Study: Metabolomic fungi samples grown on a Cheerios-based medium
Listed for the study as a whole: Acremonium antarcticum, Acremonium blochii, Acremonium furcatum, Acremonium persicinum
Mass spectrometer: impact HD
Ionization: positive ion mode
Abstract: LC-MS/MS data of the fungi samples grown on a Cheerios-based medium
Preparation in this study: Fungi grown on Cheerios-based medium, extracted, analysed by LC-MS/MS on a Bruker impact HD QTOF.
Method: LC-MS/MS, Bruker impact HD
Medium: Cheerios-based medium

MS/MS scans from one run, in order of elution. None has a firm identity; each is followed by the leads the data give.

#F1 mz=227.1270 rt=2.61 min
184.0681 10
183.0656 100
181.9497 8
167.0687 11 C9H11O3+ (loss of C3H8O)
166.0565 7
165.0543 88
151.0374 9
149.0564 8
137.0585 8
135.0840 6
133.0257 7
130.0768 5
127.0745 6 C7H11O2+ (loss of C5H8O2)
127.0388 11 C6H7O3+ (loss of C6H12O)
123.0813 12 C8H11O+ (loss of C4H8O3)
121.1017 9 C9H13+ (loss of C3H6O4)
121.0637 8
119.9595 6
119.0835 5
111.0424 7
109.0662 9
109.0282 18 C6H5O2+ (loss of C6H14O2)
107.0839 7 C8H11+ (loss of C4H8O4)
107.0434 9
105.0467 5
79.0541 6 C6H7+ (loss of C6H12O4)
77.0387 16 C6H5+ (loss of C6H14O4)
Result: Tentative composition C12H19O4+. (p = 0.56)

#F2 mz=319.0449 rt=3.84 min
288.0221 13
287.0186 100
231.0286 7 C12H7O5+ (loss of C3H4O3)
176.0423 8
175.0386 74 C10H7O3+ (loss of C5H4O5)
Result: Tentatively Lateropyrone, COC(=O)c1oc(=O)c2c(O)c3c(=O)cc(C)oc3cc2c1O (C15H10O8, [M+H]+). (p = 0.61).
Structure candidates for C15H10O8 [M+H]+, most likely first: Lateropyrone, COC(=O)c1oc(=O)c2c(O)c3c(=O)cc(C)oc3cc2c1O (0.61); COC(=O)c1c(C)c2c(=O)cc(O)c3c(O)oc(O)c(c1=O)c32 (0.25); other (0.14)

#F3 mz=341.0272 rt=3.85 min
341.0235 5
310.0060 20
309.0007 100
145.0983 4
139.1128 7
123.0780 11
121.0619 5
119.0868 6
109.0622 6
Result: Tentative composition C15H10NaO8+. This scan alone may not settle the call. (p = 0.78).
Structure candidates for C15H10O8 [M+Na]+, most likely first: Lateropyrone, COC(=O)c1oc(=O)c2c(O)c3c(=O)cc(C)oc3cc2c1O (0.31); other (0.69)

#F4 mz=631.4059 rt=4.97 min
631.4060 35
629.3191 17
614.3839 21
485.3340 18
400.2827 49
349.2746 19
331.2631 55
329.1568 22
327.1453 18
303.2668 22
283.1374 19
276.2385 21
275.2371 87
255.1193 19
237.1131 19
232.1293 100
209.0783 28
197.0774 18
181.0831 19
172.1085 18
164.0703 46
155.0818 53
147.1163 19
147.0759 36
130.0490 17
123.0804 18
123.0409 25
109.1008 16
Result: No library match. Formula: undetermined. Small ions: 147.1163 C11H15+, 109.1008 C8H13+.

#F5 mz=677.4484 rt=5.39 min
636.3978 8
553.3622 18
377.3217 33
376.3210 91 C24H42NO2+
359.2970 25
358.3096 15 C24H40NO+
349.1164 7
331.2993 15 C23H39O+
313.2919 7
304.2717 25
303.2679 92 C21H35O+
302.1342 14 C12H20N3O6+
285.2591 8 C21H33+
284.1244 32 C12H18N3O5+
263.2383 7 C18H31O+
256.1261 12
235.2064 7 C16H27O+
173.0916 46 C7H13N2O3+
170.1163 12 C9H16NO2+
156.0651 100 C7H10NO3+
153.0912 9 C9H13O2+
151.0747 16 C9H11O2+
147.0753 14 C5H11N2O3+
140.1075 17 C8H14NO+
130.0489 11 C5H8NO3+
123.0798 14 C8H11O+
123.0414 9
95.0847 11 C7H11+
Result: Tentative composition C36H61N4O8+. (p = 0.74)

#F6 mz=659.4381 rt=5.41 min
659.4370 27 C36H59N4O7+ precursor
642.4139 13 C36H56N3O7+ (loss of NH3)
513.3719 9
429.3180 11
428.3152 22 C27H42NO3+
402.3380 16 C26H44NO2+
377.3058 21 C24H41O3+
360.3012 17
359.2950 44 C24H39O2+
331.2995 26 C23H39O+
304.2722 21
303.2678 86 C21H35O+
283.1394 17 C12H19N4O4+
235.2063 12 C16H27O+
233.1325 10
232.1289 100 C9H18N3O4+
220.0963 9 C12H14NO3+
215.1019 11 C9H15N2O4+
214.1169 20 C9H16N3O3+
197.0881 11
185.0904 9 C8H13N2O3+
181.0599 11 C8H9N2O3+
172.1090 17
164.0706 34 C9H10NO2+
155.0807 32 C7H11N2O2+
147.0761 42 C5H11N2O3+
130.0500 28 C5H8NO3+
123.0783 9
Result: [M+H]+ of C36H58N4O7; a weak lead is Fusaristatin A, C=C1NC(=O)C(C)C(CCC(C)C(=O)C=CC(C)=CCCC(C)CCCCCC)OC(=O)C(CCC(N)=O)NC(=O)C(C)CNC1=O or something close to it. (p = 0.51).
Structure candidates for C36H58N4O7 [M+H]+, most likely first: Fusaristatin A, C=C1NC(=O)C(C)C(CCC(C)C(=O)C=CC(C)=CCCC(C)CCCCCC)OC(=O)C(CCC(N)=O)NC(=O)C(C)CNC1=O (0.40); other (0.60)

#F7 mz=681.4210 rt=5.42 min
681.4201 100 C36H58N4NaO7+ precursor
638.4106 8 C35H57N3NaO6+ (loss of HNCO)
636.4075 6
555.3774 6
553.3554 14
393.2626 6
367.1726 6
351.1263 8
349.1192 6
337.1649 6
323.1489 6
303.2660 8
295.1528 6
293.1403 5
251.1243 7
237.1104 8
223.0952 10
221.1124 7 C8H17N2O5+
195.0934 8
193.0836 6
181.0835 9
179.0664 8
165.0899 5 C10H13O2+
139.0721 7
137.0571 13
123.0792 13 C8H11O+
123.0420 17
121.1001 6 C9H13+
Result: [M+Na]+ of C36H58N4O7; a weak lead is Fusaristatin A, C=C1NC(=O)C(C)C(CCC(C)C(=O)C=CC(C)=CCCC(C)CCCCCC)OC(=O)C(CCC(N)=O)NC(=O)C(C)CNC1=O or something close to it. Another ion of the same compound would help confirm this. (p = 0.51)

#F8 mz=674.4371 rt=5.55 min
674.4368 25 C37H60N3O8+ precursor
656.4250 9 C37H58N3O7+ (loss of H2O)
514.3712 9
513.3687 19
429.3208 10
428.3177 34 C27H42NO3+
378.3068 8
377.3055 38 C24H41O3+
360.2982 8
359.2948 43 C24H39O2+
331.3002 21 C23H39O+
304.2714 15
303.2682 61 C21H35O+
298.1383 8 C13H20N3O5+
270.1438 11 C12H20N3O4+
248.1313 13
247.1285 100 C10H19N2O5+
235.2065 9 C16H27O+
229.1176 12 C10H17N2O4+
201.1243 12 C9H17N2O3+
200.0903 11 C9H14NO4+
181.0603 9 C8H9N2O3+
164.0711 25 C9H10NO2+
162.0755 35 C6H12NO4+
155.0810 35 C7H11N2O2+
144.0652 15 C6H10NO3+
116.0700 20 C5H10NO2+
95.0852 9 C7H11+
Result: [M+H]+ of C37H59N3O8; a weak lead is Fusaristatin B, C=C1NC(=O)C(C)C(CCC(C)C(=O)C=CC(C)=CCCC(C)CCCCCC)OC(=O)C(CCCC(=O)O)NC(=O)C(C)CNC1=O or something close to it. (p = 0.51).
Structure candidates for C37H59N3O8 [M+H]+, most likely first: Fusaristatin B, C=C1NC(=O)C(C)C(CCC(C)C(=O)C=CC(C)=CCCC(C)CCCCCC)OC(=O)C(CCCC(=O)O)NC(=O)C(C)CNC1=O (0.38); other (0.62)

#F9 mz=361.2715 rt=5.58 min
361.2729 100 C21H38NaO3+ precursor
159.1187 5
133.0862 5
131.0849 4 C10H11+
123.0800 15 C8H11O+
121.1001 6 C9H13+
119.0879 7
111.0776 6 C5H12NaO+
111.0444 5 C6H7O2+
109.0973 7
99.0444 7 C5H7O2+
97.0661 7
Result: Tentative composition C21H38NaO3+. (p = 0.59).
Structure candidates for C21H38O3 [M+Na]+, most likely first: 2-methoxyethyl (9Z,12Z)-octadeca-9,12-dienoate, CCCCCC=CCC=CCCCCCCCC(=O)OCCOC (0.42); other (0.58)

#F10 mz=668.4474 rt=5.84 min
668.4473 10 C35H62N3O9+ precursor
555.3639 8
542.3525 5
541.3486 15
455.3104 6 C24H43N2O6+
441.2964 15 C23H41N2O6+
329.2148 6
328.2121 32 C17H30NO5+
314.1964 16 C16H28NO5+
229.1622 10
228.1591 58 C12H22NO3+
214.1433 27 C11H20NO3+
211.1514 16
210.1488 100 C12H20NO2+
200.1641 19 C11H22NO2+
197.1369 6
196.1326 39 C11H18NO2+
186.1489 9 C10H20NO2+
100.1117 14 C6H14N+
Result: [M+H]+ of C35H61N3O9; a weak lead is CCC(C)C1C(=O)OC(C(C)C)C(=O)N(C)C(CC(C)C)C(=O)OC(C(C)C)C(=O)N(C)C(C(C)C)C(=O)OC(C(C)C)C(=O)N1C or something close to it. (p = 0.52).
Structure candidates for C35H61N3O9 [M+H]+, most likely first: Enniatin A1, CCC(C)C1C(=O)OC(C(C)C)C(=O)N(C)C(C(C)CC)C(=O)OC(C(C)C)C(=O)N(C)C(C(C)C)C(=O)OC(C(C)C)C(=O)N1C (0.30); CCC(C)C1C(=O)OC(C(C)C)C(=O)N(C)C(CC(C)C)C(=O)OC(C(C)C)C(=O)N(C)C(C(C)C)C(=O)OC(C(C)C)C(=O)N1C (0.07); Enniatin E, CCC(C)C1C(=O)OC(C(C)C)C(=O)N(C)C(C(C)C)C(=O)OC(C(C)C)C(=O)N(C)C(CC(C)C)C(=O)OC(C(C)C)C(=O)N1C (0.04); CCC(C)C1C(=O)OC(C(C)C)C(=O)N(C)C(C(C)C)C(=O)OC(C(C)C)C(=O)N(C)C(C(C)C)C(=O)OC(CC(C)C)C(=O)N1C (0.03); other (0.56)

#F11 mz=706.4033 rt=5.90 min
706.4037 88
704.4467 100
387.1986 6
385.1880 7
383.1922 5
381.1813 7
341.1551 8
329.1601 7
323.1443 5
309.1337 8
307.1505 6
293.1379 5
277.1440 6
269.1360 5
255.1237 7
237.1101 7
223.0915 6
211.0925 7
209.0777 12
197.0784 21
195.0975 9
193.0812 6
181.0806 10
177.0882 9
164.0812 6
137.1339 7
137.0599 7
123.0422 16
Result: Tentative composition C35H61KN3O9+. Another ion of the same compound would help confirm this.

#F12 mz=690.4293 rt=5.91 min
690.4293 100 C35H61N3NaO9+ precursor
688.4617 1
577.3474 2
563.3307 3
427.2350 1 C22H35O8+
403.1927 2
387.2011 1
385.1818 2
369.1946 1
353.1543 1
329.1577 3
311.1462 1
295.1492 2
255.1205 3
253.1055 2
237.1078 1
225.0702 1
211.0876 1 C13H11N2O+
209.0797 2
197.0769 2
195.0971 1
193.0837 1
181.0834 1
179.0677 1
139.0755 1 C8H11O2+
137.0571 1
123.0417 3
97.0652 1 C6H9O+
Result: [M+Na]+ of C35H61N3O9; a weak lead is Enniatin A1, CCC(C)C1C(=O)OC(C(C)C)C(=O)N(C)C(C(C)CC)C(=O)OC(C(C)C)C(=O)N(C)C(C(C)C)C(=O)OC(C(C)C)C(=O)N1C or something close to it. (p = 0.59).
Structure candidates for C35H61N3O9 [M+Na]+, most likely first: Enniatin A1, CCC(C)C1C(=O)OC(C(C)C)C(=O)N(C)C(C(C)CC)C(=O)OC(C(C)C)C(=O)N(C)C(C(C)C)C(=O)OC(C(C)C)C(=O)N1C (0.15); Enniatin I, CCC(C)C1OC(=O)C(C(C)C)N(C)C(=O)C(C(C)C)OC(=O)C(C(C)C)N(C)C(=O)C(C(C)CC)OC(=O)C(C(C)C)N(C)C1=O (0.06); Enniatin G, CC(C)CC1C(=O)OC(C(C)C)C(=O)N(C)C(C(C)C)C(=O)OC(C(C)C)C(=O)N(C)C(CC(C)C)C(=O)OC(C(C)C)C(=O)N1C (0.05); other (0.74)

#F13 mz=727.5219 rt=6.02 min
727.5209 9 C38H71N4O9+ precursor
683.4666 12
682.4666 30 C36H64N3O9+ (loss of C2H7N)
556.3694 8
555.3636 34 C29H51N2O8+ (loss of C9H20N2O)
456.3079 6 C23H42N3O6+
455.3115 15 C24H43N2O6+
428.2640 5 C22H38NO7+
369.1918 4
367.2098 4
328.2113 18 C17H30NO5+
295.1497 4
255.1199 4
253.1035 5 C8H17N2O7+
237.1096 6
229.1635 6
228.1599 65 C12H22NO3+
211.1522 15
210.1487 100 C12H20NO2+
209.0804 7
200.1648 8 C11H22NO2+
137.0560 6
123.0423 9
100.1124 9 C6H14N+
Result: Tentative composition C38H71N4O9+. (p = 0.59)

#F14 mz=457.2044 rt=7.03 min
329.1551 23 C14H26NaO7+ (loss of C6H8O3)
325.1663 20 C17H25O6+ (loss of C3H9NaO4)
295.1533 22
291.1173 15 C14H20NaO5+ (loss of C6H14O5)
283.1137 17 C12H20NaO6+ (loss of C8H14O4)
269.1364 46
267.1217 30
255.1195 57
253.1075 22 C13H17O5+
251.1259 19
251.0895 16
249.1080 14 C12H18NaO4+
239.0878 19 C10H16NaO5+
237.1120 20
235.1267 18
209.0789 33
197.0789 44
195.0976 22
193.0836 20
183.0631 36
181.0840 29
179.1052 22
179.0676 17
165.0904 14 C10H13O2+
153.0518 16 C6H10NaO3+
137.0573 48
123.0413 100
121.0622 32
Result: Ion C20H34NaO10+, likely [M+Na]+ of C20H34O10; structure open. This scan alone may not settle the call. (p = 0.80)

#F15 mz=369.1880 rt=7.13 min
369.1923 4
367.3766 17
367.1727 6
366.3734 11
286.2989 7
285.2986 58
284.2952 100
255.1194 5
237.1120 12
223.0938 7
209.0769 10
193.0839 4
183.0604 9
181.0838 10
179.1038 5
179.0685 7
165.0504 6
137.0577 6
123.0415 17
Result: Tentative composition C19H29O7+. This spectrum alone may not be enough to confirm it. Some main peaks are unassigned, so the spectrum may be mixed.

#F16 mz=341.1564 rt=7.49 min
341.1562 23 C15H26NaO7+ precursor
339.1371 14
255.1211 17
253.1004 7
237.1101 8
211.0918 10
210.0779 8
209.0783 100
207.0986 11 C10H16NaO3+ (loss of C5H10O4)
197.0742 8
193.1219 6 C12H17O2+ (loss of C3H9NaO5)
193.0815 14
191.0695 9
183.0614 33
181.0813 16
177.0920 8 C11H13O2+ (loss of C4H13NaO5)
165.0518 8
149.0628 8
139.0730 10 C6H12NaO2+
138.0611 7
137.0589 9
125.0191 6
123.0420 16
121.1012 14 C9H13+
109.1029 7
107.0865 6 C8H11+
97.0649 12 C6H9O+
93.0687 9 C7H9+
Result: Tentative composition C15H26NaO7+. This spectrum alone may not be enough to confirm it. (p = 0.64)

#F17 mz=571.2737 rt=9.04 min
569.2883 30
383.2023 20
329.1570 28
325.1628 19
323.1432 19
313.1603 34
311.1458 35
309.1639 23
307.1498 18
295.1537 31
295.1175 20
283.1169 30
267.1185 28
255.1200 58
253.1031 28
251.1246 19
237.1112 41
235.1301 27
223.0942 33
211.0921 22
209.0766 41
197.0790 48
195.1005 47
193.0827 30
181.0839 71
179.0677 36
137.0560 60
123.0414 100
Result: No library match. Candidate ion formulas, none certain: C26H44NaO12+, score 0.11.

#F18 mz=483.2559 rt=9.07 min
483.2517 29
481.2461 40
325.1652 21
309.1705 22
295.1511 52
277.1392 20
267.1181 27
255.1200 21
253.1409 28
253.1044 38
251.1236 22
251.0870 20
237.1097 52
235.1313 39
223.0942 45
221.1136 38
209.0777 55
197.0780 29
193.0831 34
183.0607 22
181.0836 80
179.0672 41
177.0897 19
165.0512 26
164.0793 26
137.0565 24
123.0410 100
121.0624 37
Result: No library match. Candidate ion formulas, none certain: C23H40NaO9+, score 0.16.
